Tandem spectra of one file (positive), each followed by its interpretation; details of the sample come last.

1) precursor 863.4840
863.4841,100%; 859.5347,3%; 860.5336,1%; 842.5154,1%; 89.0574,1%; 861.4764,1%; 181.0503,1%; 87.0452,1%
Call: Tentative composition C37H76NaO20+. Another ion of the same compound would help confirm this. Retention 181 s.

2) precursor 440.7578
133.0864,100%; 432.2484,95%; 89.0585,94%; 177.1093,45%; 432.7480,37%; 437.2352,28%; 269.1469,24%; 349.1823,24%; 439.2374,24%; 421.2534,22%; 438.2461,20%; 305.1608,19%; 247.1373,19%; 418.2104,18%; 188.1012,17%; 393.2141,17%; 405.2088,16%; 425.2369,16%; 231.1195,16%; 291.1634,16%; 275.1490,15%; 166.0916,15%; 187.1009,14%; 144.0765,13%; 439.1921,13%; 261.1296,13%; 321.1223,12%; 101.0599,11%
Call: Fragments with one fitting formula: 144.0765 C5H10N3O2+, 133.0864 C6H13O3+, 101.0599 C5H9O2+. Retention 181 s.

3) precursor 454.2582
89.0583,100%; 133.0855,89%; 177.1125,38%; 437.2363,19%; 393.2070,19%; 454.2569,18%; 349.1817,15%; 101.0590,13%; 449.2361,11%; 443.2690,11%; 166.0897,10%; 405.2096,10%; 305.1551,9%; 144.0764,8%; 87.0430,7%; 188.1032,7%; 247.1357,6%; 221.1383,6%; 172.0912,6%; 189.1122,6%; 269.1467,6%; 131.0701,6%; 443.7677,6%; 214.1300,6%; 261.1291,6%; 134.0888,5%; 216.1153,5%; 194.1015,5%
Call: Fragments with one fitting formula: 144.0764 C5H10N3O2+, 131.0701 C6H11O3+. Retention 182 s.

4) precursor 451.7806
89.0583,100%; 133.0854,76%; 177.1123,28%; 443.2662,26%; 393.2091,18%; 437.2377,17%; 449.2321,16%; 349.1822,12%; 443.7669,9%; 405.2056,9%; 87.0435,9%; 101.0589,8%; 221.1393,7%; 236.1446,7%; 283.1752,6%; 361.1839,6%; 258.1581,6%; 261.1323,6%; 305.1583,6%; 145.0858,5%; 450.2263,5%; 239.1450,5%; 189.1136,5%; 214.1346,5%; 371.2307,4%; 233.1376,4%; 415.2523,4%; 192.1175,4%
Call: Fragments with one fitting formula: 145.0858 C7H13O3+, 87.0435 C4H7O2+. Retention 182 s.

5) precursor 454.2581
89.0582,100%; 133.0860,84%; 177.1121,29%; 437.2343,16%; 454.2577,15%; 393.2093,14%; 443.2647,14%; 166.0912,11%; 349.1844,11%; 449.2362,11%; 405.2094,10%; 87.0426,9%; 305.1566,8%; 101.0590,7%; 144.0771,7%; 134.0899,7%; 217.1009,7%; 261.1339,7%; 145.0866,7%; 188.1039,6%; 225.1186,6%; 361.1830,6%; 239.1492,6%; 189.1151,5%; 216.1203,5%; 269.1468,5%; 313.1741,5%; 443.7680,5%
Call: Fragments with one fitting formula: 145.0866 C7H13O3+, 133.0860 C6H13O3+. Retention 183 s.

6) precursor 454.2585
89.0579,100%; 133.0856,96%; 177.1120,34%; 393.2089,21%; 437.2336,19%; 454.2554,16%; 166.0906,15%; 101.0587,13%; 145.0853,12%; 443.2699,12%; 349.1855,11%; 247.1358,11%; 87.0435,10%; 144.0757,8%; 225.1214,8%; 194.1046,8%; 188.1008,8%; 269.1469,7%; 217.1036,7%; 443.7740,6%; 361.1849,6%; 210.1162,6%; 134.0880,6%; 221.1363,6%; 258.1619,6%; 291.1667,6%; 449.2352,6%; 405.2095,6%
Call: Fragments with one fitting formula: 133.0856 C6H13O3+, 87.0435 C4H7O2+. Retention 184 s.

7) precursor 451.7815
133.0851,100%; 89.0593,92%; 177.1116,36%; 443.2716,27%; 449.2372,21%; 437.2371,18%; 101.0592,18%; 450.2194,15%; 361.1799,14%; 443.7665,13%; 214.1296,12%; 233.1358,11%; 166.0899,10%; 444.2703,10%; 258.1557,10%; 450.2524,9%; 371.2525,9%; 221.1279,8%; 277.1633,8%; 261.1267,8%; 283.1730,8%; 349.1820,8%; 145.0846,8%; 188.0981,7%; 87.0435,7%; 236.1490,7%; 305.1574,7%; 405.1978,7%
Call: Fragments with one fitting formula: 89.0593 C4H9O2+, 87.0435 C4H7O2+. Retention 184 s.

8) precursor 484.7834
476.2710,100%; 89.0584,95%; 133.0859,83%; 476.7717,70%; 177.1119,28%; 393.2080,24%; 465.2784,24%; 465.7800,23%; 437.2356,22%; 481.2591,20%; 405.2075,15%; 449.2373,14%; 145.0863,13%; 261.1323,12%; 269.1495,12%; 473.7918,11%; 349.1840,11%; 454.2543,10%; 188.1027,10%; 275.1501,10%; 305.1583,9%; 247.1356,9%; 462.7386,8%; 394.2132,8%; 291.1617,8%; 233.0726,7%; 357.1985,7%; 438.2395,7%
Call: Fragments with one fitting formula: 145.0863 C7H13O3+, 133.0859 C6H13O3+. Retention 186 s.

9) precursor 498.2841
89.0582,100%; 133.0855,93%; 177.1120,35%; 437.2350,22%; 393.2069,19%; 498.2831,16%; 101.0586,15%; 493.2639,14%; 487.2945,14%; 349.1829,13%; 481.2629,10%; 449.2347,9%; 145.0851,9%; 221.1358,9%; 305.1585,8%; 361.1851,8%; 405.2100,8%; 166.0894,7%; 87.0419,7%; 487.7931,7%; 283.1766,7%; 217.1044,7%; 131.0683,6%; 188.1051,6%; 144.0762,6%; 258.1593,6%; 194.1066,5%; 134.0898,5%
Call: Tentative composition C29H40NO6+. This scan alone may not settle the call. Retention 187 s.

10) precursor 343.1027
181.0494,100% C9H9O4+; 325.0897,19%; 343.1037,14% C15H19O9+ precursor; 182.0514,10%; 140.0484,10%; 341.1967,9%; 341.1606,7%; 111.0807,6% C7H11O+; 85.0268,6%; 199.0631,6%; 191.0601,6%; 153.0856,5%; 133.0610,5%; 155.1055,5%; 265.1369,5%; 125.0916,5%; 237.1010,5%; 277.0923,5% C11H17O8+; 156.0780,5%; 109.0633,4%; 334.1592,4%; 322.8846,4%; 187.1111,4% C13H15O+; 225.1297,4%; 323.1868,4%; 225.1035,4%; 247.0965,4%; 133.0296,4%
Call: C15H19O9+; most likely C15H18O9 as [M+H]+. No structure assigned. Retention 188 s.

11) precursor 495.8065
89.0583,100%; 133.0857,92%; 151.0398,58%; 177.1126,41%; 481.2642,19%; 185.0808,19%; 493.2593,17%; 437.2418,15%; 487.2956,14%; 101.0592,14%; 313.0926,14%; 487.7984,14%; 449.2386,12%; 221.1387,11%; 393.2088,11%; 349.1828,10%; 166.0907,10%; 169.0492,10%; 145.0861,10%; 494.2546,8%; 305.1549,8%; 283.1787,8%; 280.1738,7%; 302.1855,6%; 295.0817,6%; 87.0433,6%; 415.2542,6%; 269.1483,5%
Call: Fragments with one fitting formula: 145.0861 C7H13O3+, 133.0857 C6H13O3+, 87.0433 C4H7O2+. Retention 188 s.

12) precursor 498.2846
151.0387,100% C8H7O3+; 133.0860,83%; 89.0582,79%; 177.1131,37%; 185.0808,32% C9H13O4+; 313.0928,23% C17H15NO5+•; 498.2815,21% C29H40NO6+ precursor; 169.0497,19% C8H9O4+; 487.2915,16%; 393.2086,14% C28H27NO+•; 152.0421,13%; 295.0817,13%; 101.0588,11% C5H9O2+; 437.2367,11%; 87.0434,9% C4H7O2+; 481.2627,8%; 493.2623,8%; 153.0555,8% C8H9O3+; 487.7904,8%; 349.1801,7% C23H25O3+; 221.1402,7%; 449.2346,7%; 145.0851,6% C7H13O3+; 131.0693,6% C6H11O3+; 247.1364,6%; 269.1497,6%; 134.0876,6%; 236.1444,6%
Call: Tentative composition C29H40NO6+. This scan alone may not settle the call. Retention 189 s.

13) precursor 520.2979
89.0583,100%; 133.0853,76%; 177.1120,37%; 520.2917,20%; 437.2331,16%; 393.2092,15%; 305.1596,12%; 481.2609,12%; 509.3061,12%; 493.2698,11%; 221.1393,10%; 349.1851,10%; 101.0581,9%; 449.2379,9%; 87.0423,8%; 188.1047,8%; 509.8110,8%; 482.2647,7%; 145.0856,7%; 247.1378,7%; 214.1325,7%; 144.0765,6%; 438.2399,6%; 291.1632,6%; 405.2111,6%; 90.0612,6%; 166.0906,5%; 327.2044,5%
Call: Fragments with one fitting formula: 145.0856 C7H13O3+, 144.0765 C5H10N3O2+. Retention 190 s.

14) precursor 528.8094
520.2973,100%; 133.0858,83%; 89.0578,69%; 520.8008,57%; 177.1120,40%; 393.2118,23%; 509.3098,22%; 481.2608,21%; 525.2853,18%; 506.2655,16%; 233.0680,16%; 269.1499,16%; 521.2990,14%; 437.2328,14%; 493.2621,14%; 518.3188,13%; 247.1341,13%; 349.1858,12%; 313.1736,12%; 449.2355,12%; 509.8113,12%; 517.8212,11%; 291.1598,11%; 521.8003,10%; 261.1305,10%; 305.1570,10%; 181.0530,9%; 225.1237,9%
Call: Fragments with one fitting formula: 133.0858 C6H13O3+. Retention 190 s.

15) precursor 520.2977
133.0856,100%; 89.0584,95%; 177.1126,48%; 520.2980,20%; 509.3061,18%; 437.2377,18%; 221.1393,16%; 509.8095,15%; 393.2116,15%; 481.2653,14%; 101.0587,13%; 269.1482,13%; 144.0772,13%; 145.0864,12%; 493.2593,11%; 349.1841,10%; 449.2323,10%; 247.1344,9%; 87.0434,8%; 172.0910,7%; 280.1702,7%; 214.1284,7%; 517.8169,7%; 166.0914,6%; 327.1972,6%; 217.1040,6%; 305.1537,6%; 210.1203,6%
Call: Fragments with one fitting formula: 145.0864 C7H13O3+, 133.0856 C6H13O3+, 87.0434 C4H7O2+. Retention 192 s.

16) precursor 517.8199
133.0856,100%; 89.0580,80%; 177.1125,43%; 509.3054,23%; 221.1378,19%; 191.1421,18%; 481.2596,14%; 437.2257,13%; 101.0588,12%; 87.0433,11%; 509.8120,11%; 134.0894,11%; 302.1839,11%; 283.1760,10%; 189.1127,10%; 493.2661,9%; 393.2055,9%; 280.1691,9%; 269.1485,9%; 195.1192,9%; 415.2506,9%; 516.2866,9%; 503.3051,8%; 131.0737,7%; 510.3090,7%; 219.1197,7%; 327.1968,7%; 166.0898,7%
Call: Fragments with one fitting formula: 133.0856 C6H13O3+, 87.0433 C4H7O2+. Retention 192 s.

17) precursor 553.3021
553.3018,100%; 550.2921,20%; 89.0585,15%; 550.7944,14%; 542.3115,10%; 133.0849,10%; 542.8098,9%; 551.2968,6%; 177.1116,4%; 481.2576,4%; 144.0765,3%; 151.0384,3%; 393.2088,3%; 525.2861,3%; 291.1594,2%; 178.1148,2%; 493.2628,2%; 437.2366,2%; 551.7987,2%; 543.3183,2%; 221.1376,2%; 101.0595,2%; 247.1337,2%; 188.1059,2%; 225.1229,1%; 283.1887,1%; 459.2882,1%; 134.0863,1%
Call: Fragments with one fitting formula: 144.0765 C5H10N3O2+, 101.0595 C5H9O2+. Retention 194 s.

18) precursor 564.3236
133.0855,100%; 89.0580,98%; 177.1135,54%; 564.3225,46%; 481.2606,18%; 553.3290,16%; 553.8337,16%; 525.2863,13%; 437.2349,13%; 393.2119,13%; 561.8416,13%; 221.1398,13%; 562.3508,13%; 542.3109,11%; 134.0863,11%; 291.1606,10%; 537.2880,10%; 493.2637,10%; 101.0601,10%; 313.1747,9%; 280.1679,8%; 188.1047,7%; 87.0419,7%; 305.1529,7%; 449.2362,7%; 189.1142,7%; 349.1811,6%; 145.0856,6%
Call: Fragments with one fitting formula: 145.0856 C7H13O3+, 101.0601 C5H9O2+. Retention 196 s.

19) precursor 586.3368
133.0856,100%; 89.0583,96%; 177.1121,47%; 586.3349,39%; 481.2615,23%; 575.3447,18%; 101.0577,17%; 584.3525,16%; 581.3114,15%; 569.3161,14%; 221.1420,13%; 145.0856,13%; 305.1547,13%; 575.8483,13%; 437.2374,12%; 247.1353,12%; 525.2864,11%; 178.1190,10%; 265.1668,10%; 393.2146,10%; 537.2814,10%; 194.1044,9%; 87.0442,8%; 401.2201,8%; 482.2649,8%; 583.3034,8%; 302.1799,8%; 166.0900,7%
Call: Fragments with one fitting formula: 145.0856 C7H13O3+, 87.0442 C4H7O2+. Retention 198 s.
